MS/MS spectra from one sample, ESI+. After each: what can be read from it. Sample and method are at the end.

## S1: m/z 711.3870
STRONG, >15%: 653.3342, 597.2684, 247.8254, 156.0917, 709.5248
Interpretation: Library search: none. No confident formula. Elutes at 12.0 min.

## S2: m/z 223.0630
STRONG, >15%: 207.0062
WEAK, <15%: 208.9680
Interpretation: Likely siloxane background ion. This scan alone may not settle the call. Elutes at 12.1 min.

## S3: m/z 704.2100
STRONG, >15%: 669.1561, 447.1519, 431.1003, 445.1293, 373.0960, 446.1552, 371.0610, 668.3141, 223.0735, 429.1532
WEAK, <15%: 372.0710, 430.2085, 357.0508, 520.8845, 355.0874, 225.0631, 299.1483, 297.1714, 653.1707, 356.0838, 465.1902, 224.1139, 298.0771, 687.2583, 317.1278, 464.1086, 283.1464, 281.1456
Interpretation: Likely siloxane background ion. This scan alone may not settle the call. Elutes at 11.9 min.

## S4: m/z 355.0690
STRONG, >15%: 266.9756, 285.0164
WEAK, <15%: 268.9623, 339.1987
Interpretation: Likely siloxane background ion. This scan alone may not settle the call. Elutes at 11.9 min.

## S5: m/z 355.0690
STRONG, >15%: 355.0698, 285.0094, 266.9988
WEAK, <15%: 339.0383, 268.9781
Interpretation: Likely siloxane background ion. Elutes at 11.9 min.

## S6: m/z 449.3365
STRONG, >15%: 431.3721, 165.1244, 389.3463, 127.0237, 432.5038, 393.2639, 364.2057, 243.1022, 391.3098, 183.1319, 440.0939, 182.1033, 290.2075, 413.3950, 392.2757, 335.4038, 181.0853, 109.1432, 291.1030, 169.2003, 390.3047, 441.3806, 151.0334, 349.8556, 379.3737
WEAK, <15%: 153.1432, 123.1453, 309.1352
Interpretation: Best ion formula, uncertain: C26H45N2O4+. This scan alone may not settle the call. Elutes at 11.4 min.

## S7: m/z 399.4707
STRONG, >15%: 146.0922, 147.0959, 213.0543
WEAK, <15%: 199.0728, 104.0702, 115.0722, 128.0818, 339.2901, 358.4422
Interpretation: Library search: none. No confident formula. Low-mass fragments fit 146.0922 C5H12N3O2+, 128.0818 C5H10N3O+, 104.0702 C4H10NO2+. Elutes at 11.0 min.

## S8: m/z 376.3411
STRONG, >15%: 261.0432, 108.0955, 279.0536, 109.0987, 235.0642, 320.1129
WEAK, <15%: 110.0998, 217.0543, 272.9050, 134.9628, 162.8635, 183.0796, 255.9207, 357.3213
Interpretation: Best ion formula, uncertain: C21H46NO4+. This scan alone may not settle the call. Much of the strong signal is not assigned to this ion. Elutes at 11.8 min.

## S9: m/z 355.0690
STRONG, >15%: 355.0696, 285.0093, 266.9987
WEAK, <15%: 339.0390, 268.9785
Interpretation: Likely siloxane background ion. Elutes at 11.2 min.

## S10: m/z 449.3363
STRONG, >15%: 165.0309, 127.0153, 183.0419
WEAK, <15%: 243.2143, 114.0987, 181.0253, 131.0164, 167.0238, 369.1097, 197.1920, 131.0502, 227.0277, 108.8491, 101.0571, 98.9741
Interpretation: Best ion formula, uncertain: C26H45N2O4+. This scan alone may not settle the call. Elutes at 11.3 min.

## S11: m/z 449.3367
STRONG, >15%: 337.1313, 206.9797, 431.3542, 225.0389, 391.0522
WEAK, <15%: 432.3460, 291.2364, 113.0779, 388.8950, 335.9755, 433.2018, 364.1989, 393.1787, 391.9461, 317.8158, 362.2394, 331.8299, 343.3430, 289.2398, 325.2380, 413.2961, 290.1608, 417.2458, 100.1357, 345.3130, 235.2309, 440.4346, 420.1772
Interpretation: Best ion formula, uncertain: C26H45N2O4+. This scan alone may not settle the call. Much of the strong signal is not assigned to this ion. Elutes at 11.6 min.

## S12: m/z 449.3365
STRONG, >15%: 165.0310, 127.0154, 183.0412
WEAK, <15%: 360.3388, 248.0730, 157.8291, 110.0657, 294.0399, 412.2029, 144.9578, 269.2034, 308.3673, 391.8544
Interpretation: Best ion formula, uncertain: C26H45N2O4+. This scan alone may not settle the call. Elutes at 11.4 min.

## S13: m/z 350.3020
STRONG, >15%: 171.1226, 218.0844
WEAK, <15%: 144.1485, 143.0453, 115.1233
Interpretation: Ion formula C20H41NNaO2+; adduct and structure open. Another ion of the same compound would help confirm this. Elutes at 11.0 min.

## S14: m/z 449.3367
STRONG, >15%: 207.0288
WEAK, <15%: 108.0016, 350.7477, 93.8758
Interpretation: Best ion formula, uncertain: C26H45N2O4+. This scan alone may not settle the call. Much of the strong signal is not assigned to this ion. Elutes at 11.6 min.

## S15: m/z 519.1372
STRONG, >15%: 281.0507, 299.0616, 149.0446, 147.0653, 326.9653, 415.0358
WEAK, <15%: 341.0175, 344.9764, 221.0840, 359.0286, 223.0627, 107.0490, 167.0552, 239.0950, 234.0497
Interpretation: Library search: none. No confident formula. Low-mass fragments fit 149.0446 C5H9O5+, 147.0653 C6H11O4+, 107.0490 C7H7O+. Elutes at 11.1 min.

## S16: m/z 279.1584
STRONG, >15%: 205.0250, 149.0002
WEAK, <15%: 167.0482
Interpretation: Best ion formula, uncertain: C16H23O4+. Much of the strong signal is not assigned to this ion. Elutes at 11.9 min.

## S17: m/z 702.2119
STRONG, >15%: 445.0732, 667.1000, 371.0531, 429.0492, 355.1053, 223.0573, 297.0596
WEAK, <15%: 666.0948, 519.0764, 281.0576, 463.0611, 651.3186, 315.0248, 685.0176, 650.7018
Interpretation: Likely siloxane background ion. This scan alone may not settle the call. Elutes at 12.0 min.

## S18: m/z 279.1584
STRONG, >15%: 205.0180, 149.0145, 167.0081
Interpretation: Best ion formula, uncertain: C16H23O4+. Much of the strong signal is not assigned to this ion. Elutes at 11.7 min.

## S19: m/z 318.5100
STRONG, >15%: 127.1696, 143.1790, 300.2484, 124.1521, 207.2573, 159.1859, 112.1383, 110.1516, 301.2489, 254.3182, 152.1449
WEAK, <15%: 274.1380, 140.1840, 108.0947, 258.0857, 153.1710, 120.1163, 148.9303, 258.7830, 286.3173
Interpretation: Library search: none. No confident formula. Elutes at 11.8 min.

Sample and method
Source: Homo sapiens
Mass spectrometer: LTQ Velos ETD
Preparation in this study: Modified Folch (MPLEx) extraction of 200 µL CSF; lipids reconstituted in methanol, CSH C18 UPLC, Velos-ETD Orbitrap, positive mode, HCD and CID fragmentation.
Run details: material: cerebrospinal fluid; method: lipidomics LC-MS/MS positive mode; clinical group: reference population (no known metabolic disease)
Project: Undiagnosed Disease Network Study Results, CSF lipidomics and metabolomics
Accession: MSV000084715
